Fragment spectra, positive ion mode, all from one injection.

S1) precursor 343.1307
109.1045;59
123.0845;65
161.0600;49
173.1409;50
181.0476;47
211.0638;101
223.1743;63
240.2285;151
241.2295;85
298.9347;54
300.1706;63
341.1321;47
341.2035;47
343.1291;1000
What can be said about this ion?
Formula: undetermined. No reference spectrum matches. Observed at 3.4 min.

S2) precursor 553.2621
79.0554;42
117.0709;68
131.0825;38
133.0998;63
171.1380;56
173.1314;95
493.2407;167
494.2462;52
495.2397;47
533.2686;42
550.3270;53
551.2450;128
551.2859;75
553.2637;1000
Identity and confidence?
Best ion formula, uncertain: C26H42NaO11+. Observed at 3.4 min.

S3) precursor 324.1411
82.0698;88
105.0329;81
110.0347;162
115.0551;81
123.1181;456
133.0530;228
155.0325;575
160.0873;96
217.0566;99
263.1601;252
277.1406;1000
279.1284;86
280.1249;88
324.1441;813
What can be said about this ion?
Formula: undetermined. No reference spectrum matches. Observed at 3.7 min.

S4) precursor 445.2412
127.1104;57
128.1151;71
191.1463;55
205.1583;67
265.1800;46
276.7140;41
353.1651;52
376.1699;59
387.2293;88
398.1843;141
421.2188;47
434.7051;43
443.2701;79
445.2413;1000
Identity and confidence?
Best ion formula, uncertain: C20H38NaO9+. A better scan would help confirm this. Observed at 3.4 min.

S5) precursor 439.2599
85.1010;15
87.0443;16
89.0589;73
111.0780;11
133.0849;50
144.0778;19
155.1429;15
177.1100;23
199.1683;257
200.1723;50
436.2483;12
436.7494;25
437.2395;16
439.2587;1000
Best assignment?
Formula: undetermined. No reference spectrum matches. Observed at 3.7 min.

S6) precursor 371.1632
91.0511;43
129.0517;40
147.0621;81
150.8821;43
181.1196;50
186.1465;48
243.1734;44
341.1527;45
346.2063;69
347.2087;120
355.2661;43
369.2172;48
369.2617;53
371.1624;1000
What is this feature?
Neutral losses: CH2O to 341.1527. Formula: undetermined. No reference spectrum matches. Observed at 3.7 min.

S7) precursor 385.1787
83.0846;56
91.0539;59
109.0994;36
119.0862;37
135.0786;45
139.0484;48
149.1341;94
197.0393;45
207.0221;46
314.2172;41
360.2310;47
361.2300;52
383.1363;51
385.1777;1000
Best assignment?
Formula: undetermined. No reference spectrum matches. Observed at 3.9 min.

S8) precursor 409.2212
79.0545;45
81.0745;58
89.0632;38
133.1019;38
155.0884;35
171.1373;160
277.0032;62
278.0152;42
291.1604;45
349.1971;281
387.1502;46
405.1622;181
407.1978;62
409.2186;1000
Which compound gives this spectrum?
Formula: undetermined. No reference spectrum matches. Observed at 3.6 min.

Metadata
Source: Homo sapiens
Acquired on: maXis
Study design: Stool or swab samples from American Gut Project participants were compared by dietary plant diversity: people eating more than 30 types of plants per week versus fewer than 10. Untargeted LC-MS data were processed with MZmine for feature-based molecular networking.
Method: maXis QTOF LC-MS
Title: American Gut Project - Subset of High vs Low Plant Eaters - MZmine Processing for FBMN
